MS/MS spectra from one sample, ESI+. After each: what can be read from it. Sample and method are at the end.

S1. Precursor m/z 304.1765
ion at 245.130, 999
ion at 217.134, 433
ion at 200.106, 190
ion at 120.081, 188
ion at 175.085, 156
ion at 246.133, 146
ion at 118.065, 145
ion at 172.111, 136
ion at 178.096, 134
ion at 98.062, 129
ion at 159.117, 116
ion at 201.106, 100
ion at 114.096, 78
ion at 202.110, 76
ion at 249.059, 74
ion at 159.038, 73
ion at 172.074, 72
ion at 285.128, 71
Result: Best ion formula, uncertain: C15H22N5O2+. Estimated probability 0.61. Elutes at 0.8 min.
Candidates for C15H21N5O2 [M+H]+, with the chance of each: N=C(N)NCCCC1NC(=O)C(Cc2ccccc2)NC1=O 44%; not listed 56%
Peaks: 118.065 C8H8N+ loss of C7H14N4O2; 120.081 C8H10N+ loss of C7H12N4O2; 159.117 C12H15+ loss of C3H7N5O2; 175.085 C8H9N5+•; 200.106 C11H12N4+•; 202.110 C10H12N5+ loss of C5H10O2; 217.134 C13H17N2O+ loss of C2H5N3O; 245.130 C14H17N2O2+ loss of CH5N3

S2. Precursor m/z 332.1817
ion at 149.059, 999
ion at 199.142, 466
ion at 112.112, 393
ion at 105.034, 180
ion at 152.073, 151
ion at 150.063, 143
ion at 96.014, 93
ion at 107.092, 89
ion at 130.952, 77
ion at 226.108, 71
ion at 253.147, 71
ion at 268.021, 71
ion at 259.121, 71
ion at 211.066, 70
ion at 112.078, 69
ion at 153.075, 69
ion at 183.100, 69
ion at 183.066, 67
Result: Small ions: 112.112 C7H14N+. Elutes at 0.9 min.

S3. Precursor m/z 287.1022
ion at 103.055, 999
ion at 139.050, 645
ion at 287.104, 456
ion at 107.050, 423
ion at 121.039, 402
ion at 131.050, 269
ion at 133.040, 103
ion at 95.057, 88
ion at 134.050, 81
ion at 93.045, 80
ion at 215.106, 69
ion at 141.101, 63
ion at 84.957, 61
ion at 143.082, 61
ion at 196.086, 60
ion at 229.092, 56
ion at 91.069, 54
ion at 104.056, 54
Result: Ion C15H15N2O4+, likely [M+H]+ of C15H14N2O4; structure open. Estimated probability 0.86. Elutes at 2.4 min.
Candidates for C15H14N2O4 [M+H]+, with the chance of each: O=C(CCc1ccccc1O)Nc1ncccc1C(=O)O 4%; O=C(CCc1ccccc1O)Nc1cccnc1C(=O)O 4%; O=C(CCc1ccccc1O)Nc1cnccc1C(=O)O 3%; not listed 89%
Peaks: 93.045 C5H5N2+ loss of C10H10O4; 103.055 C8H7+ loss of C7H8N2O4; 107.050 C7H7O+ loss of C8H8N2O3; 121.039 C6H5N2O+ loss of C9H10O3; 131.050 C9H7O+ loss of C6H8N2O3; 133.040 C7H5N2O+ loss of C8H10O3; 139.050 C6H7N2O2+ loss of C9H8O2; 287.104 precursor

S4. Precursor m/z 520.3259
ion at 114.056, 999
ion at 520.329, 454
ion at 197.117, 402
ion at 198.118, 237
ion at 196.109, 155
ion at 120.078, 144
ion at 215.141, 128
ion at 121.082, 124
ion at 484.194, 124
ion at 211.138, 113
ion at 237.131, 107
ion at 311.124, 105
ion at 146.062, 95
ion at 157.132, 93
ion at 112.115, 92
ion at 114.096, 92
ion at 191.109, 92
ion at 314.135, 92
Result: No annotation. Elutes at 3.7 min.

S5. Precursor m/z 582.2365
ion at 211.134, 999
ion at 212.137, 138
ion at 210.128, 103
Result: Tentative formulas, best first: C35H33N3NaO4+ (score 0.10, explains 100%). Elutes at 3.7 min.

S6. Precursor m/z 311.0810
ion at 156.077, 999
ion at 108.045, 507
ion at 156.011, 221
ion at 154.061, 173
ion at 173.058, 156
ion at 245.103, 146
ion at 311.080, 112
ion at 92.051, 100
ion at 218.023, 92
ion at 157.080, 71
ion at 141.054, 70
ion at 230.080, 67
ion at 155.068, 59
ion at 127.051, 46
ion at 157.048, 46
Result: [M+H]+ of C12H14N4O4S, probably Sulfadimethoxine, COc1cc(NS(=O)(=O)c2ccc(N)cc2)nc(OC)n1. Class: Benzene and substituted derivatives. Estimated probability 0.78. Elutes at 3.9 min.
Candidates for C12H14N4O4S [M+H]+, with the chance of each: Sulfadimethoxine, COc1cc(NS(=O)(=O)c2ccc(N)cc2)nc(OC)n1 78%; sulphamoprine, COc1cc(OC)nc(NS(=O)(=O)c2ccc(N)cc2)n1 9%; Sulfadoxine, COc1ncnc(NS(=O)(=O)c2ccc(N)cc2)c1OC 5%; not listed 8%
Peaks: 108.045 C6H6NO+; 127.051 C5H7N2O2+ loss of C7H8N2O2S; 141.054 C7H9O3+ loss of C5H6N4OS; 154.061 C6H8N3O2+ from *Nc1cc(OC)nc(OC)n1; 156.011 C6H6NO2S+ from *S(=O)(=O)c1ccc(N)cc1; 156.077 C6H10N3O2+ from *Nc1cc(OC)nc(OC)n1; 173.058 C9H7N3O+•; 218.023 C6H8N3O4S+ from *S(=O)(=O)Nc1cc(OC)nc(OC)n1; 245.103 C12H13N4O2+ loss of H2O2S; 311.080 precursor

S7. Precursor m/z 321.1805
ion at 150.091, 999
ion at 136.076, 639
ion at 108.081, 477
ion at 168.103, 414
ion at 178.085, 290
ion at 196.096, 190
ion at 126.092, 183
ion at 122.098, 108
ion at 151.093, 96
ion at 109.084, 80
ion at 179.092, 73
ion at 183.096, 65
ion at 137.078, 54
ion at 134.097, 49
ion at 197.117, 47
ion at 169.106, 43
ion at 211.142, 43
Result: Ion C17H25N2O4+, likely [M+H]+ of C17H24N2O4; structure open. Estimated probability 0.87. Elutes at 4.0 min.
Peaks: 108.081 C7H10N+; 126.092 C7H12NO+ loss of C10H13NO3; 134.097 C9H12N+ loss of C8H13NO4; 136.076 C8H10NO+ loss of C9H15NO3; 150.091 C9H12NO+ loss of C8H13NO3; 168.103 C9H14NO2+ loss of C8H11NO2; 196.096 C10H14NO3+ loss of C7H11NO; 197.117 C11H17O3+ loss of C6H8N2O

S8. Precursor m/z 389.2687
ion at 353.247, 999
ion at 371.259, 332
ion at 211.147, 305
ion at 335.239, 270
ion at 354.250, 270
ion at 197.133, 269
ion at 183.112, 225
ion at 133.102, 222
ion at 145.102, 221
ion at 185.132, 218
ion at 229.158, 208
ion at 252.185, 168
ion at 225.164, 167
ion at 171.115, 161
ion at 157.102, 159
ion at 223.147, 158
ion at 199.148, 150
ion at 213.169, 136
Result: Composition C24H37O4+; not identified further. Class: Steroids and steroid derivatives. A better scan would help confirm this. Estimated probability 0.98. Elutes at 4.0 min.
Candidates, with the chance of each: CC(CCC(=O)O)C1CCC2C3C(O)C(O)C4CC(O)CCC4(C)C3CC(O)C12C as [M+H-2H2O]+ 8%; 3,12-Diketocholanic acid, CC(CCC(=O)O)C1CCC2C3CCC4CC(=O)CCC4(C)C3CC(=O)C12C as [M+H]+ 6%; not listed 86%
Peaks: 145.102 C11H13+; 185.132 C14H17+; 197.133 C15H17+ loss of C9H20O4; 199.148 C15H19+ loss of C9H18O4; 225.164 C17H21+ loss of C7H16O4; 229.158 C16H21O+ loss of C8H16O3; 353.247 C24H33O2+ loss of 2 H2O; 371.259 C24H35O3+ loss of H2O

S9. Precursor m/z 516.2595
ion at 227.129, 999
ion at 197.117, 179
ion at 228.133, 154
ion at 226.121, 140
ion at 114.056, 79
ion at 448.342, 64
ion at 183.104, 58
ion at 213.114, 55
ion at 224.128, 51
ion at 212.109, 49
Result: Best ion formula, uncertain: C28H38NO8+. A better scan would help confirm this. Estimated probability 0.72. Elutes at 4.0 min.
Peaks: 114.056 C5H8NO2+; 197.117 C11H17O3+; 224.128 C12H18NO3+; 227.129 C12H19O4+

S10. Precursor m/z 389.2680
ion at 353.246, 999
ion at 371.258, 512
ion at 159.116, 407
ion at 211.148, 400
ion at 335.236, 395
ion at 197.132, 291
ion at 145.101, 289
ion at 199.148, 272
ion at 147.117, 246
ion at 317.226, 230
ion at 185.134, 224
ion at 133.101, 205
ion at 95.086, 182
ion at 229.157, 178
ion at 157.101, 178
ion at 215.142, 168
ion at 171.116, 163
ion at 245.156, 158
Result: Composition C24H37O4+; not identified further. Class: Steroids and steroid derivatives. Estimated probability 1.00. Elutes at 4.3 min.
Peaks: 95.086 C7H11+; 133.101 C10H13+; 145.101 C11H13+; 147.117 C11H15+; 157.101 C12H13+; 159.116 C12H15+; 199.148 C15H19+ loss of C9H18O4; 211.148 C16H19+ loss of C8H18O4; 317.226 C24H29+ loss of H8O4; 335.236 C24H31O+ loss of 3 H2O; 371.258 C24H35O3+ loss of H2O

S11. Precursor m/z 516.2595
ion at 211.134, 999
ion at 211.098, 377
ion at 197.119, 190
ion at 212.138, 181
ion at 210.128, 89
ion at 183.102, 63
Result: Best ion formula, uncertain: C28H38NO8+. A better scan would help confirm this. Estimated probability 0.73. Elutes at 4.3 min.
Peaks: 183.102 C10H15O3+; 210.128 C15H16N+; 211.134 C12H19O3+

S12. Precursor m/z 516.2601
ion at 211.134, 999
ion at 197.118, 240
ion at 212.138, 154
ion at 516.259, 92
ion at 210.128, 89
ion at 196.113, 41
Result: Best ion formula, uncertain: C28H38NO8+. A better scan would help confirm this. Estimated probability 0.62. Elutes at 4.3 min.
Peaks: 196.113 C14H14N+; 197.118 C11H17O3+; 210.128 C15H16N+; 211.134 C12H19O3+; 516.259 precursor

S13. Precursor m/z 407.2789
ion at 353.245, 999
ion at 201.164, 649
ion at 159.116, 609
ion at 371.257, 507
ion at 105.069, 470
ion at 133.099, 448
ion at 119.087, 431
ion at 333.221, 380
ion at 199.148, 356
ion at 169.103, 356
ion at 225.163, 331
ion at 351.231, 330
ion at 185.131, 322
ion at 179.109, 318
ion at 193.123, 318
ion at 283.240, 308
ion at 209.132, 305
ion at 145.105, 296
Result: Composition C24H39O5+; not identified further. Elutes at 4.3 min.

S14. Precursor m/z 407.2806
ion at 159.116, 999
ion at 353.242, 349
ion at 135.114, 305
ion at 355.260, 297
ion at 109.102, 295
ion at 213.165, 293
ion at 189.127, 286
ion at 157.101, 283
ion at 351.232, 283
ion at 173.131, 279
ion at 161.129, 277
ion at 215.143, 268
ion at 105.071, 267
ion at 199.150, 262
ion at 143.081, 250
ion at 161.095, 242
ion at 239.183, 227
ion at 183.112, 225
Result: Composition C24H39O5+; not identified further. A better scan would help confirm this. Elutes at 4.4 min.

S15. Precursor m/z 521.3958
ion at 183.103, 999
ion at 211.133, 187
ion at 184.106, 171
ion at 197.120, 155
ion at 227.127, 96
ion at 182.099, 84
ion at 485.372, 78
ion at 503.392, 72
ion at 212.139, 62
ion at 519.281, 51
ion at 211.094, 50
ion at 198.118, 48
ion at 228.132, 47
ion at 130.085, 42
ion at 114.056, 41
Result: Best ion formula, uncertain: C30H53N2O5+. A better scan would help confirm this. Elutes at 4.5 min.

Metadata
Source: Mus musculus
Acquired on: impact
Run details: material: caecum tissue; extract: methanol-water (1:1); method: C18 RP-UHPLC, Bruker Maxis Impact, positive ESI; health: healthy
Study: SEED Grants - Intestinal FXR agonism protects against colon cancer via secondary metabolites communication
Keywords: SEED Grants, Mouse, GNPS, Metabolomics
